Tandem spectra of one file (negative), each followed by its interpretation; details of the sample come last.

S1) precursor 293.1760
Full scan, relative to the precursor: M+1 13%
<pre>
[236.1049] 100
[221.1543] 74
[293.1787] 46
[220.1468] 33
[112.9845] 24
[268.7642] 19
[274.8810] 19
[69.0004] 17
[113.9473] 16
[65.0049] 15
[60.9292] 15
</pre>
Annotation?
Likely formula C17H26O4 ([M-H]-, ion C17H25O4-). A better scan would help confirm this. It comes off at 2.3 min. Collision energy 30.
Peaks: 293.1787 C17H25O4- (precursor); 236.1049 C13H16O4-•; 221.1543 C14H21O2- loss of C3H4O2; 220.1468 C14H20O2-•

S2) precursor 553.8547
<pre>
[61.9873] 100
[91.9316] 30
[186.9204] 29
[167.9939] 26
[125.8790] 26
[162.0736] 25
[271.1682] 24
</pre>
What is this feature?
Reads as inorganic or metal-containing ion. It comes off at 2.3 min. Collision energy 30.

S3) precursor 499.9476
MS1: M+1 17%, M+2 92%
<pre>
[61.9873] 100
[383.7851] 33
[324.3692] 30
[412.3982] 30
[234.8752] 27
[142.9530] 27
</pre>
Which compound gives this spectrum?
Reads as inorganic or metal-containing ion. It comes off at 2.3 min. Collision energy 30.

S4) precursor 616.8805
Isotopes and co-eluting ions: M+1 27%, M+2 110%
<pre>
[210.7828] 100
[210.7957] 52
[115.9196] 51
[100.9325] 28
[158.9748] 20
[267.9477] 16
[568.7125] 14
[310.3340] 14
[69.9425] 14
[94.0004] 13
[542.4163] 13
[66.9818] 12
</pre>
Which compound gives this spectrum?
Reads as inorganic or metal-containing ion. It comes off at 2.2 min. Collision energy 30.

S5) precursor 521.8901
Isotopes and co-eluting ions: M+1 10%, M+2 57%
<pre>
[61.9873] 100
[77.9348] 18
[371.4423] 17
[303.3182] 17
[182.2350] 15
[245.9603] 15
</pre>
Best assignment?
Reads as inorganic or metal-containing ion. It comes off at 2.3 min. Collision energy 30.

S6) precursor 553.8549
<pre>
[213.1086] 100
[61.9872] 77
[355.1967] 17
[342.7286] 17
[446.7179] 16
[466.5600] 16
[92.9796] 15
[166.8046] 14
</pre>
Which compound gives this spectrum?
Reads as inorganic or metal-containing ion. It comes off at 2.1 min. Collision energy 30.

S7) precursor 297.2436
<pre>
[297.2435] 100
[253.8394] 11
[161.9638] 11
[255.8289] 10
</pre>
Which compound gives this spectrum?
Ion formula probably C18H33O3-. A better scan would help confirm this. The spectrum may be mixed. It comes off at 2.0 min. Collision energy 30.

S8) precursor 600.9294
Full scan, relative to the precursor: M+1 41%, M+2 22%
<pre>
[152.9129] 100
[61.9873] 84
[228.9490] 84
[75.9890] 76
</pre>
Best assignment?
Reads as inorganic or metal-containing ion. It comes off at 2.1 min. Collision energy 30.

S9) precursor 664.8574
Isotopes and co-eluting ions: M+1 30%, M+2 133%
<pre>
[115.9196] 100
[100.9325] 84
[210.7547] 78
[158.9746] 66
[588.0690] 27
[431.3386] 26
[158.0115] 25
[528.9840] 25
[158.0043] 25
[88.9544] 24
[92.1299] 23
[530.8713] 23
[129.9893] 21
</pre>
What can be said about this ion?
Reads as inorganic or metal-containing ion. It comes off at 2.3 min. Collision energy 30.

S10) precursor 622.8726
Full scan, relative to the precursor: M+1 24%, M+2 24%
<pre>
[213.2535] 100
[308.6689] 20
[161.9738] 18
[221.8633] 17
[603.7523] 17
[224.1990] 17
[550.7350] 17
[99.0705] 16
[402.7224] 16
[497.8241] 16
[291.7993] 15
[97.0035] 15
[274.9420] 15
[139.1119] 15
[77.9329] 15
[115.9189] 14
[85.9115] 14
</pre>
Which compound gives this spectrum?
Reads as inorganic or metal-containing ion. It comes off at 2.0 min. Collision energy 30.

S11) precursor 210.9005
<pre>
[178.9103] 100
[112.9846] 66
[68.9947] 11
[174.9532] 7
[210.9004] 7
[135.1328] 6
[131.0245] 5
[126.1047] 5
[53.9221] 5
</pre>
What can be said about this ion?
Reads as inorganic or metal-containing ion. The spectrum may be mixed. It comes off at 2.2 min. Collision energy 30.

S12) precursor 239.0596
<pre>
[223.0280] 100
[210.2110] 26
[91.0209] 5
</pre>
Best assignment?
Candidate ion formulas, none certain: C8H15O6S- (39% of fragment height); C11H12ClN2O2- (39% of fragment height). If right, neutral C8H16O6S, [M-H]-. It comes off at 2.3 min. Collision energy 30.

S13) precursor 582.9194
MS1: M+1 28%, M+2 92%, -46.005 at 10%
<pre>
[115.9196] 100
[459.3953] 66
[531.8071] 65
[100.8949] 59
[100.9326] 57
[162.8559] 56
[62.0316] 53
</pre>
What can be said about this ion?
Reads as inorganic or metal-containing ion. It comes off at 2.3 min. Collision energy 30.

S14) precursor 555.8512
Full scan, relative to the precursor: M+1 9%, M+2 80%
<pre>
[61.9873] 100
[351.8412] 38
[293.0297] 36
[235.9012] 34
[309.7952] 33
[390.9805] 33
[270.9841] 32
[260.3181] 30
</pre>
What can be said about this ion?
Reads as inorganic or metal-containing ion. It comes off at 2.1 min. Collision energy 30.

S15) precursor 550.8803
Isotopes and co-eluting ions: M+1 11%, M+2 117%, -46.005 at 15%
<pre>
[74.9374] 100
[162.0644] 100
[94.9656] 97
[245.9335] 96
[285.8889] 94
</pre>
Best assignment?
Reads as inorganic or metal-containing ion. It comes off at 2.1 min. Collision energy 30.

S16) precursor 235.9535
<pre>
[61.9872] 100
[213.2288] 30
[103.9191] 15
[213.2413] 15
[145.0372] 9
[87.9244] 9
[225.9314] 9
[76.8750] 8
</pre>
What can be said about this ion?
Reads as inorganic or metal-containing ion. The spectrum may be mixed. It comes off at 2.2 min. Collision energy 30.

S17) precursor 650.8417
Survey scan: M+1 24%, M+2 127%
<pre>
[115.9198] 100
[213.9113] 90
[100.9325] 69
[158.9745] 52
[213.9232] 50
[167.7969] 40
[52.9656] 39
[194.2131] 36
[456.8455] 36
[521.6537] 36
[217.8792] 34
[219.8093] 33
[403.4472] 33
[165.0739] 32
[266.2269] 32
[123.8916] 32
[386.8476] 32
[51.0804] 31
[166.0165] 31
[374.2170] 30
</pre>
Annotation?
Reads as inorganic or metal-containing ion. It comes off at 2.2 min. Collision energy 30.

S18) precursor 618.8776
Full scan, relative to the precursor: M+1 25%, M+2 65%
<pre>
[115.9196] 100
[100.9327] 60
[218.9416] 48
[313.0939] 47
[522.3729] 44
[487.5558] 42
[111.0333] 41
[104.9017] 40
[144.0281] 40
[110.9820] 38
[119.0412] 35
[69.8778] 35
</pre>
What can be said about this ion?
Reads as inorganic or metal-containing ion. It comes off at 2.2 min. Collision energy 30.

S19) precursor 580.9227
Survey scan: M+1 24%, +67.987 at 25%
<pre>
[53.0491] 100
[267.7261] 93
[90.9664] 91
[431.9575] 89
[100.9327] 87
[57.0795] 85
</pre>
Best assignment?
Reads as inorganic or metal-containing ion. It comes off at 2.2 min. Collision energy 30.

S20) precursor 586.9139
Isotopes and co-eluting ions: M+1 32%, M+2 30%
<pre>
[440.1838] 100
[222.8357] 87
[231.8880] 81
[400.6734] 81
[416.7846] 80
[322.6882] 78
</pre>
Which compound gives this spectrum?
Reads as inorganic or metal-containing ion. It comes off at 2.1 min. Collision energy 30.

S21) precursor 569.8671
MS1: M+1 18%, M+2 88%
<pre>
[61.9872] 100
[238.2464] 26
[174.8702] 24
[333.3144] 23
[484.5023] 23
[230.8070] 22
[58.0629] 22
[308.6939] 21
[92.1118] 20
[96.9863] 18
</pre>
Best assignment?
Reads as inorganic or metal-containing ion. It comes off at 2.1 min. Collision energy 30.

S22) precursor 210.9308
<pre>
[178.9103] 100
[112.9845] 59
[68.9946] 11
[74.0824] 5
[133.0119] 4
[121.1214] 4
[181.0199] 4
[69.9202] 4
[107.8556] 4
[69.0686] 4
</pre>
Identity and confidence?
Reads as inorganic or metal-containing ion. The spectrum may be mixed. It comes off at 2.1 min. Collision energy 30.

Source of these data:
Instrument: Thermo Q Exactive HF-X Orbitrap
This injection: run type: pooled QC; method: reversed phase C30, polarity switching; sample source: Plasma VLDL Fraction; material: Blood (plasma); chromatography: Reversed phase; Thermo Accucore C30 (150 x 2.1 mm, 2.6 µm)
Data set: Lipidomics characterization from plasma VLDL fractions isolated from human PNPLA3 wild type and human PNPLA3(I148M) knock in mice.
